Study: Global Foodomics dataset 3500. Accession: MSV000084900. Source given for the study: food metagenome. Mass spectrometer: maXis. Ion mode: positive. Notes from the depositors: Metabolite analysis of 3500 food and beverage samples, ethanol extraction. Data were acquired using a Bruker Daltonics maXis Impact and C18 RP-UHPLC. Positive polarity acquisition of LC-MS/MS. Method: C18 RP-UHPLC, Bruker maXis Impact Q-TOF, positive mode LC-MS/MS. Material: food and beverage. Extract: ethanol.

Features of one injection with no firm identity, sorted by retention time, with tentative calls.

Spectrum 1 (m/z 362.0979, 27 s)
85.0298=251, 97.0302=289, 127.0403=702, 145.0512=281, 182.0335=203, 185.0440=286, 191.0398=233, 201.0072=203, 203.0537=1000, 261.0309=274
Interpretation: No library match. Formula: undetermined. Mass differences fit C6H12O6 to 182.0335. Low-mass fragments fit 97.0302 C5H5O2+, 85.0298 C4H5O2+.

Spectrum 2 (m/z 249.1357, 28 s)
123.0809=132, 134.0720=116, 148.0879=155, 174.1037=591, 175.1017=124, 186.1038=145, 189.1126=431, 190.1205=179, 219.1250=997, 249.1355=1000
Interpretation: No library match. Formula: undetermined. Mass differences fit CH2O to 219.1250, C2H5NO2 to 174.1037. Low-mass fragments fit 134.0720 C7H8N3+.

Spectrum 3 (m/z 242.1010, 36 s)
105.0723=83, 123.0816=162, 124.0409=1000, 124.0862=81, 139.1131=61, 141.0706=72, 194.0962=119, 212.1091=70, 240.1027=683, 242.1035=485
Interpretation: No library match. Formula: undetermined. Low-mass fragments fit 141.0706 C11H9+.

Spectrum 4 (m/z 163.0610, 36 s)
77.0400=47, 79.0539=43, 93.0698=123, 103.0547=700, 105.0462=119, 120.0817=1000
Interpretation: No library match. Formula: undetermined.

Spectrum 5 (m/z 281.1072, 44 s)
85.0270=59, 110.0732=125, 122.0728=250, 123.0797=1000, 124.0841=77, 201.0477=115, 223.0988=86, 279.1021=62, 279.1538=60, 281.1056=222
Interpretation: Best ion formula, uncertain: C12H17N4O2S+.
Peaks:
122.0728 C6H8N3+
Possible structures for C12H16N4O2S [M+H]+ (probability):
Cc1ncc(Cn2c(C)c(CCO)sc2=O)c(N)n1 (44%)
something else (56%)

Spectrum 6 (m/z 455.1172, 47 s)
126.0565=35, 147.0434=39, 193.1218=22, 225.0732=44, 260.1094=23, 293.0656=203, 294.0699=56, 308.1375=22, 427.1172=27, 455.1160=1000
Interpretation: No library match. Formula: undetermined. Mass differences fit C6H10O5 to 293.0656. Low-mass fragments fit 126.0565 C6H8NO2+.

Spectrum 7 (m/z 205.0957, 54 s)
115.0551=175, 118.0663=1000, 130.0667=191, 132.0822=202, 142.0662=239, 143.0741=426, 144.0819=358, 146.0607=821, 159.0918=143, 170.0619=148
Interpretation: C9H14N2NaO2+; most likely C9H14N2O2 as [M+Na]+. No structure assigned. This ion alone may not settle the call.
Peaks:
115.0551 C9H7+ loss of H7N2NaO2
118.0663 C8H8N+ loss of CH6NNaO2
130.0667 C9H8N+ loss of H6NNaO2
132.0822 C9H10N+ loss of H4NNaO2
146.0607 C9H8NO+ loss of H6NNaO

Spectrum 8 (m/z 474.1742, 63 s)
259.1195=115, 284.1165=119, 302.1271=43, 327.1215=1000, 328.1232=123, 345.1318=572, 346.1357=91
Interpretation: [M+H]+ of C20H23N7O7, probably Folinic acid, Nc1nc(=O)c2c([nH]1)NCC(CNc1ccc(C(=O)NC(CCC(=O)O)C(=O)O)cc1)N2C=O.
Peaks:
345.1318 C15H17N6O4+
Possible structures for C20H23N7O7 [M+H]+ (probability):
Folinic acid, Nc1nc(=O)c2c([nH]1)NCC(CNc1ccc(C(=O)NC(CCC(=O)O)C(=O)O)cc1)N2C=O (73%)
CN1C(=O)c2nc(N)nc(=O)n2CC1CNc1ccc(C(=O)NC(CCC(=O)O)C(=O)O)cc1 (5%)
10-Formyltetrahydrofolate, Nc1nc2c(c(=O)[nH]1)NC(CN(C=O)c1ccc(C(=O)NC(CCC(=O)O)C(=O)O)cc1)CN2 (3%)
something else (19%)

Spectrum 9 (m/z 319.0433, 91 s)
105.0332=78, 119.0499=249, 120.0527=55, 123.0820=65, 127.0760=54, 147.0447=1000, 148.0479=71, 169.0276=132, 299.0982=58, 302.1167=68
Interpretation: [M+Na]+ of C13H12O8; best candidate, uncertain: Coutaric acid, O=C(C=Cc1ccc(O)cc1)OC(C(=O)O)C(O)C(=O)O. Likely class: Cinnamic acids and derivatives.
Peaks:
119.0499 C8H7O+
147.0447 C9H7O2+
169.0276 C9H6NaO2+
Possible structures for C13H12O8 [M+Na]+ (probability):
Coutaric acid, O=C(C=Cc1ccc(O)cc1)OC(C(=O)O)C(O)C(=O)O (59%)
O=C(C=Cc1ccc(O)cc1)OC(=O)C(O)C(O)C(=O)O (3%)
something else (38%)

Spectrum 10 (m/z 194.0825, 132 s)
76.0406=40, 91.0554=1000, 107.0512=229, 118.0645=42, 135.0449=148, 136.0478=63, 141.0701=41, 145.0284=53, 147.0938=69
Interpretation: Best ion formula, uncertain: C10H12NO3+. A better scan would help confirm this.
Peaks:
76.0406 C2H6NO2+
91.0554 C7H7+
135.0449 C8H7O2+ loss of C2H5NO

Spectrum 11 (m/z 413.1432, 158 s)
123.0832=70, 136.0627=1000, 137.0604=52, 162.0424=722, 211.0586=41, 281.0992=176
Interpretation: [M+H]+ of C15H20N6O8, probably N6-Threonylcarbamoyladenosine, CC(O)C(NC(=O)Nc1ncnc2c1ncn2C1OC(CO)C(O)C1O)C(=O)O.
Peaks:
136.0627 C5H6N5+ protonated adenine
137.0604 C8H9O2+
162.0424 C6H4N5O+
Possible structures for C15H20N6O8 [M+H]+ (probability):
N6-Threonylcarbamoyladenosine, CC(O)C(NC(=O)Nc1ncnc2c1ncn2C1OC(CO)C(O)C1O)C(=O)O (75%)
something else (25%)

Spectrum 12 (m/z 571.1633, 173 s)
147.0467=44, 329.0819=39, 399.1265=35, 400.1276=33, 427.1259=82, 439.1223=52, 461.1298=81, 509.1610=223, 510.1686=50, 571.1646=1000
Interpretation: Best ion formula, uncertain: C23H32NaO15+. A better scan would help confirm this.

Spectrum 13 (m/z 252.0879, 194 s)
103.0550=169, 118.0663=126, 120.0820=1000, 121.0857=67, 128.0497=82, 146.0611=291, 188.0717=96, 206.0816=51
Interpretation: [M+H]+ of C12H13NO5; best candidate, uncertain: n-carboxyacetyl-d-phenylalanine, O=C(O)CC(=O)NC(Cc1ccccc1)C(=O)O.
Peaks:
103.0550 C8H7+
118.0663 C8H8N+
120.0820 C8H10N+
128.0497 C9H6N+
146.0611 C9H8NO+
188.0717 C11H10NO2+ loss of CH2O2 + H2O
206.0816 C11H12NO3+ loss of CH2O2
Possible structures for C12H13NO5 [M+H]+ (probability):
n-carboxyacetyl-d-phenylalanine, O=C(O)CC(=O)NC(Cc1ccccc1)C(=O)O (52%)
something else (48%)

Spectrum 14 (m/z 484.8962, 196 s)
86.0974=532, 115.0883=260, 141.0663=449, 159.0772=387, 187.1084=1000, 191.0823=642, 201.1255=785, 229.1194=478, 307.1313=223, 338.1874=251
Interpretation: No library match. Formula: undetermined. Low-mass fragments fit 159.0772 C6H11N2O3+, 141.0663 C6H9N2O2+, 115.0883 C5H11N2O+, 86.0974 C5H12N+.

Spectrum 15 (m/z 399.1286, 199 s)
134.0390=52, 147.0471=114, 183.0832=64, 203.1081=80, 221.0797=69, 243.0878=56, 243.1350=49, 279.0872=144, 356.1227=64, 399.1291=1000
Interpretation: [M+Na]+ of C17H20N4O6; best candidate, uncertain: Riboflavin, Cc1cc2nc3c(=O)[nH]c(=O)nc-3n(CC(O)C(O)C(O)CO)c2cc1C. A better scan would help confirm this.
Peaks:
183.0832 C13H11O+
203.1081 C13H15O2+
356.1227 C16H19N3NaO5+ loss of HNCO
399.1291 C17H20N4NaO6+ (precursor)
Possible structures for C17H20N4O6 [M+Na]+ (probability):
Riboflavin, Cc1cc2nc3c(=O)[nH]c(=O)nc-3n(CC(O)C(O)C(O)CO)c2cc1C (60%)
Cc1ccc2c(nc3c(=O)[nH]c(=O)nc-3n2CC(O)C(O)C(O)CO)c1C (3%)
something else (37%)

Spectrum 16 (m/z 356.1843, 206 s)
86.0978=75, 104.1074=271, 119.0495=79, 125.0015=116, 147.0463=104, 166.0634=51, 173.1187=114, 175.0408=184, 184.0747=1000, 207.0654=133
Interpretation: Likely the lipid LPC 6:0 (C14H30NO7P, [M+H]+).
Peaks:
86.0978 C5H12N+
104.1074 C5H14NO+
119.0495 C8H7O+
125.0015 C2H6O4P+
147.0463 C9H7O2+
166.0634 C5H13NO3P+
173.1187 C9H17O3+
175.0408 C10H7O3+
184.0747 C5H15NO4P+

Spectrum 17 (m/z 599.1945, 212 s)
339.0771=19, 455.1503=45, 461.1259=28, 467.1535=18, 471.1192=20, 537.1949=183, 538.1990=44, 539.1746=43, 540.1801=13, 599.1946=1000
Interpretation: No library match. Formula: undetermined. Mass differences fit C2H4O2 to 539.1746, C5H8O4 to 467.1535.

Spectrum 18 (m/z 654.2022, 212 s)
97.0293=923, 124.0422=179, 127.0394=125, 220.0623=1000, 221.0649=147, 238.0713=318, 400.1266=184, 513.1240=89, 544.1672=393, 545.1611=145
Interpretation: Best ion formula, uncertain: C29H36NO16+.
Peaks:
97.0293 C5H5O2+
127.0394 C6H7O3+
220.0623 C11H10NO4+
400.1266 C17H22NO10+
544.1672 C23H30NO14+
545.1611 C26H27NO12+•

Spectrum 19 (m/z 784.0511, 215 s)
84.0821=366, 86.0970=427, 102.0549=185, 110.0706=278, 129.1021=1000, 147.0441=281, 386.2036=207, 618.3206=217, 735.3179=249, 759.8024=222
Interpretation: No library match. Formula: undetermined. Low-mass fragments fit 102.0549 C4H8NO2+, 86.0970 C5H12N+, 84.0821 C5H10N+.

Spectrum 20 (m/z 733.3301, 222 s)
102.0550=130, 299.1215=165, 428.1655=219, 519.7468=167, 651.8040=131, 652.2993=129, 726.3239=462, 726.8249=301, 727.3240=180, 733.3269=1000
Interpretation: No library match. Formula: undetermined. Low-mass fragments fit 102.0550 C4H8NO2+.

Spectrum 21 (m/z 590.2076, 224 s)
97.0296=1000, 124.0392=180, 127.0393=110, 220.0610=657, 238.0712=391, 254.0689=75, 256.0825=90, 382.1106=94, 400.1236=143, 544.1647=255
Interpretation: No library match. Formula: undetermined. Low-mass fragments fit 97.0296 C5H5O2+.

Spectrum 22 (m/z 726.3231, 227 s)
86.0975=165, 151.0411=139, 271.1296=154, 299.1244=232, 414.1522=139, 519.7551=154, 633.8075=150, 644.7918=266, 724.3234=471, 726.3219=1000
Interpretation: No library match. Formula: undetermined. Low-mass fragments fit 86.0975 C5H12N+.

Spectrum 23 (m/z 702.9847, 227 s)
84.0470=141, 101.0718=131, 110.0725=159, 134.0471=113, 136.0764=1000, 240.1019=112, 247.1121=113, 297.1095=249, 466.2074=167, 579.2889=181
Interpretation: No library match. Formula: undetermined. Low-mass fragments fit 101.0718 C4H9N2O+.

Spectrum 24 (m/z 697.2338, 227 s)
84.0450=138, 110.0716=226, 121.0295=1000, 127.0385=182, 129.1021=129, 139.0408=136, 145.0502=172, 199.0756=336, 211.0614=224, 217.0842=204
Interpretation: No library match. Formula: undetermined. Low-mass fragments fit 139.0408 C7H7O3+, 110.0716 C5H8N3+, 84.0450 C4H6NO+.

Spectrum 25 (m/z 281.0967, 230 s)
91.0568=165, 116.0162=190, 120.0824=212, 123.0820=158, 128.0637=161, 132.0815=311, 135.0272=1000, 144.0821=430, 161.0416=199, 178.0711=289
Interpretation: C13H17N2O3S+; most likely C13H16N2O3S as [M+H]+. No structure assigned.
Peaks:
120.0824 C8H10N+
128.0637 C10H8+•
132.0815 C9H10N+
135.0272 C8H7S+
144.0821 C10H10N+
178.0711 C10H12NS+
Possible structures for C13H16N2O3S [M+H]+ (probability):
O=C(O)CNC(=O)C1CSC(Cc2ccccc2)N1 (in silico) (20%)
something else (80%)

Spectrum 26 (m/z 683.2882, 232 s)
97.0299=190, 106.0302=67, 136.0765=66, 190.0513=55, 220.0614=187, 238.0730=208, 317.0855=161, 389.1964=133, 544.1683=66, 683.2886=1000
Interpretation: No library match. Formula: undetermined. Low-mass fragments fit 97.0299 C5H5O2+.

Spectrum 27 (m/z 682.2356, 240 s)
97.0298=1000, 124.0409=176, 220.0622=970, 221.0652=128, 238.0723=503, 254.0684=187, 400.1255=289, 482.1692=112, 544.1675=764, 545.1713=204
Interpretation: C31H40NO16+; most likely C31H39NO16 as [M+H]+. No structure assigned.
Peaks:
97.0298 C5H5O2+
124.0409 C6H6NO2+
220.0622 C11H10NO4+
238.0723 C11H12NO5+
254.0684 C11H12NO6+
400.1255 C17H22NO10+
482.1692 C22H28NO11+
544.1675 C23H30NO14+

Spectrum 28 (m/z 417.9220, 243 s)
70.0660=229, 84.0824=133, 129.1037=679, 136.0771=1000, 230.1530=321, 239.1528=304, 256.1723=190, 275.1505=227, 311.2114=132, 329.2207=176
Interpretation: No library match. Formula: undetermined. Low-mass fragments fit 129.1037 C6H13N2O+, 84.0824 C5H10N+, 70.0660 C4H8N+.

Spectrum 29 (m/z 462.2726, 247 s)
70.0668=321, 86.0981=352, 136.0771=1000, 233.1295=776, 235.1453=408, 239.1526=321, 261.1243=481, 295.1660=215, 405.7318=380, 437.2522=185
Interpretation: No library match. Formula: undetermined. Low-mass fragments fit 86.0981 C5H12N+.

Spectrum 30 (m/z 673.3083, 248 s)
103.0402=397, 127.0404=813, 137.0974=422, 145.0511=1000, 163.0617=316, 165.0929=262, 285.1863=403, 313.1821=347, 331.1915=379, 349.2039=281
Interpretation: C32H49O15+; most likely C32H48O15 as [M+H]+. No structure assigned.
Peaks:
103.0402 C4H7O3+
127.0404 C6H7O3+
137.0974 C9H13O+
145.0511 C6H9O4+
163.0617 C6H11O5+
165.0929 C10H13O2+
285.1863 C19H25O2+
313.1821 C20H25O3+
331.1915 C20H27O4+
349.2039 C20H29O5+

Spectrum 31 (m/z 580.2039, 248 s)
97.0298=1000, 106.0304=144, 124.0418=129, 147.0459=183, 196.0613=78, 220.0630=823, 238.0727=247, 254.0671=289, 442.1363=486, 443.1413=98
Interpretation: C27H34NO13+; most likely C27H33NO13 as [M+H]+. No structure assigned.
Peaks:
97.0298 C5H5O2+
106.0304 C6H4NO+
147.0459 C9H7O2+
196.0613 C9H10NO4+
220.0630 C11H10NO4+
238.0727 C11H12NO5+
254.0671 C11H12NO6+
442.1363 C19H24NO11+

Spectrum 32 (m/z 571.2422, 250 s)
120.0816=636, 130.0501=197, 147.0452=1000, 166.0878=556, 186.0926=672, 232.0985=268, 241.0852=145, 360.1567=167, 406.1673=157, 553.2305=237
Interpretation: Best ion formula, uncertain: C28H35N4O9+.
Peaks:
120.0816 C8H10N+
130.0501 C5H8NO3+
147.0452 C9H7O2+
166.0878 C9H12NO2+
186.0926 C12H12NO+
232.0985 C13H14NO3+
241.0852 C10H13N2O5+
360.1567 C18H22N3O5+
406.1673 C24H24NO5+
553.2305 C28H33N4O8+ loss of H2O

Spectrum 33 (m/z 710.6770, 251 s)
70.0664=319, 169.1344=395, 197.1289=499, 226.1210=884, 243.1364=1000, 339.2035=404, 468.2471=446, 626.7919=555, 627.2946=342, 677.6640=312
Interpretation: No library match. Formula: undetermined. Low-mass fragments fit 70.0664 C4H8N+.

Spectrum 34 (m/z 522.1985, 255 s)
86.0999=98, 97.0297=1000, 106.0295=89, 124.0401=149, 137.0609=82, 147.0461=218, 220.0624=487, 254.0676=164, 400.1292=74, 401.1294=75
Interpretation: Best ion formula, uncertain: C25H32NO11+.
Peaks:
97.0297 C5H5O2+
137.0609 C8H9O2+
147.0461 C9H7O2+
220.0624 C11H10NO4+
254.0676 C11H12NO6+
400.1292 C17H22NO10+
